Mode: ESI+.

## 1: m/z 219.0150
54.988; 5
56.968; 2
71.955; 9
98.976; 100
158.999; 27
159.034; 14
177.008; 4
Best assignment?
Likely calcium adduct ion: CaC4H9N3O5+. (p = 0.62). Retention 66 s.

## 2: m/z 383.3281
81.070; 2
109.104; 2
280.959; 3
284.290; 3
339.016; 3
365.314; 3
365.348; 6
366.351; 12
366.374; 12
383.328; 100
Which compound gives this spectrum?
Ion formula probably C27H43O+. A better scan would help confirm this. Retention 311 s.

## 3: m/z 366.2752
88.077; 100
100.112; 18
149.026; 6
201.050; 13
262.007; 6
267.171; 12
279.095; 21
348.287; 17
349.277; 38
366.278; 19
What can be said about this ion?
Fragments with one fitting formula: 100.112 C6H14N+, 88.077 C4H10NO+. Formula: undetermined. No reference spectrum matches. Retention 71 s.

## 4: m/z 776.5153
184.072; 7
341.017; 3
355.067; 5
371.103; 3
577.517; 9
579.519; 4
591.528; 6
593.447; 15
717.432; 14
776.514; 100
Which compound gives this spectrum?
A weak lead: PC 34:4, C42H76NO8P, [M+Na]+. (p = 0.59). Retention 346 s.

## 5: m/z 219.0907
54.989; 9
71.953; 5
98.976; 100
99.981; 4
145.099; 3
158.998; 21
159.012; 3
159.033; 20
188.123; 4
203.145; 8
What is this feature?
Reads as metal adduct ion. (p = 0.71). Retention 201 s.

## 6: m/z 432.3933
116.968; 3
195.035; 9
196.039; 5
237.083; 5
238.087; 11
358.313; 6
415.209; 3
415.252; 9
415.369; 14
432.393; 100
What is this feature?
Ion formula probably C27H50N3O+. Retention 304 s.

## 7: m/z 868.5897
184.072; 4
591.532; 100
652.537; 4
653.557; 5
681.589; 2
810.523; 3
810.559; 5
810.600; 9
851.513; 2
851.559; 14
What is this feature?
Ion formula probably C46H87NNaO10S+. This ion alone may not settle the call. (p = 0.68). Retention 361 s.

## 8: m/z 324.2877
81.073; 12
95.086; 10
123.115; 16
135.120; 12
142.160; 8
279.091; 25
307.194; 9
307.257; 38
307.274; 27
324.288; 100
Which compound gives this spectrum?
Ion formula probably C20H38NO2+. Retention 92 s.

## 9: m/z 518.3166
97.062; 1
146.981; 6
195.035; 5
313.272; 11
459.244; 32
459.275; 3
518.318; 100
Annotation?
Composition C24H50NNaO7P+; not identified further. Retention 95 s.

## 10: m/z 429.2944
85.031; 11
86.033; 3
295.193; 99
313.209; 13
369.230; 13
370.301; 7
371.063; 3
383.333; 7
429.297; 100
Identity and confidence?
Ion formula probably C25H42NaO4+. This ion alone may not settle the call. Retention 177 s.

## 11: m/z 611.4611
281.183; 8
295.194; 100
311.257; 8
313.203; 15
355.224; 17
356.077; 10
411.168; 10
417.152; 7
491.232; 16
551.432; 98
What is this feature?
Formula candidates: C34H63N2O7+ (score 0.11, explains 59%). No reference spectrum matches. Retention 142 s.

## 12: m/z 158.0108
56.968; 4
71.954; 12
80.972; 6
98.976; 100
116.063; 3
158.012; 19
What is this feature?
Reads as inorganic or metal-containing ion. (p = 0.80). Retention 97 s.

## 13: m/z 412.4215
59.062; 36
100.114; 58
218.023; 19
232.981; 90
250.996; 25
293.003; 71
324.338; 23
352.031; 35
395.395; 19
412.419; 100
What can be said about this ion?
Losses from the precursor: NH3 to 395.395. Formula: undetermined. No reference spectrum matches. Retention 309 s.

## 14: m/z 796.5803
184.073; 11 C5H15NO4P+
315.268; 1 C22H35O+
339.287; 1
653.555; 2 C43H73O4+
655.562; 15
737.451; 2
778.623; 2
778.658; 2
794.055; 1
796.582; 100 C45H83NO8P+ (precursor)
Which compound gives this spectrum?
Ion formula probably C45H83NO8P+. (p = 0.86). Retention 394 s.

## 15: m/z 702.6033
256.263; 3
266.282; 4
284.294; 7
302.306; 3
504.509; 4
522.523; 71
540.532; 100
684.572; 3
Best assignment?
Formula candidates: C44H80NO5+ (score 0.39, explains 94%). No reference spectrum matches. Retention 388 s.

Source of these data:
Sample origin: Mus musculus
This injection: time: 36 weeks of age; method: QTOF positive mode; treatment: control diet; genotype: db/+ heterozygote; strain: BL6 (C57BL/6J); material: sciatic nerve
Data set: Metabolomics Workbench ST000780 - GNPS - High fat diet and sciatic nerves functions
Keywords: Metabolomics Workbench, ST000780, MS analysis
